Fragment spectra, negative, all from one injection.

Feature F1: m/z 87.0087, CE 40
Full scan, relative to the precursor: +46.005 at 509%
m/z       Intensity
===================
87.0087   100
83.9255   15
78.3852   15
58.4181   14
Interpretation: The ion is C3H3O3-. Another ion of the same compound would help confirm this. Retention time: 16.4 min.

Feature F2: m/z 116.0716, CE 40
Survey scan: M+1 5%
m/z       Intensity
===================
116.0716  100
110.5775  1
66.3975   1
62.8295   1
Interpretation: The ion is C5H10NO2-. This scan alone may not settle the call. Retention time: 16.2 min.

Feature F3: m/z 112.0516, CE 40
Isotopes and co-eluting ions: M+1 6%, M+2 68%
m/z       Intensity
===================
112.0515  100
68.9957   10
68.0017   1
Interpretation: Best ion formula, uncertain: C4H6N3O-. Retention time: 16.3 min.

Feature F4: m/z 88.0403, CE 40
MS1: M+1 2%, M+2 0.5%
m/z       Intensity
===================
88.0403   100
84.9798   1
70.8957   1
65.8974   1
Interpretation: The ion is C3H6NO2-. Retention time: 16.2 min.

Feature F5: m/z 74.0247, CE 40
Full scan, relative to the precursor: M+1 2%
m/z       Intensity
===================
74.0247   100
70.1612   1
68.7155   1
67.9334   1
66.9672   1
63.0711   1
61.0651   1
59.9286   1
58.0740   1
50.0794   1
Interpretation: Best ion formula, uncertain: C2H4NO2-. Retention time: 16.4 min.

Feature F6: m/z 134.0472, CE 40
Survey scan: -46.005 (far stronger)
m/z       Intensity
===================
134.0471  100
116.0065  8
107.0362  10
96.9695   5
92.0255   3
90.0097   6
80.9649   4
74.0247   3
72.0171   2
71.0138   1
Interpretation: The ion is C5H4N5-. Retention time: 16.4 min.

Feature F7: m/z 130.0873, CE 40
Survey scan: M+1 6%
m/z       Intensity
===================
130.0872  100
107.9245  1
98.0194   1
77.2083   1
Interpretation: The ion is C6H12NO2-. This scan alone may not settle the call. Retention time: 16.2 min.

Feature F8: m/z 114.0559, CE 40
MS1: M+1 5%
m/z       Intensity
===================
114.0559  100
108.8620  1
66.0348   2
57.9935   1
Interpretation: Likely formula C5H9NO2 ([M-H]-, ion C5H8NO2-). Confidence 0.89. Retention time: 16.3 min.
Peak assignments: m/z 57.9935 CNO2- (C4H8 lost) | m/z 66.0348 C4H4N- (CH4O2 lost) | m/z 114.0559 precursor
Ranked candidates for C5H9NO2 [M-H]-: 38% N-hydroxy-2-methylbut-2-enamide, CC=C(C)C(=O)NO | 8% N-hydroxy-3-methylbut-2-enamide, CC(C)=CC(=O)NO | 3% methyl(prop-2-enyl)carbamic acid, C=CCN(C)C(=O)O | 51% not listed

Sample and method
Organism listed for the study: Homo sapiens
Instrument: Thermo Q Exactive Plus Orbitrap
Study design: Metabolomics of myeloid cells isolated from glioblastoma patients, comparing tumor-infiltrating cells with peripheral blood cells. The study examines the creatine pathway in tumor-associated myeloid cells.
Sample: chromatography: HILIC; Water''s Xbridge amide (100 x 3mm, 3.5 um); material: Brain
Project: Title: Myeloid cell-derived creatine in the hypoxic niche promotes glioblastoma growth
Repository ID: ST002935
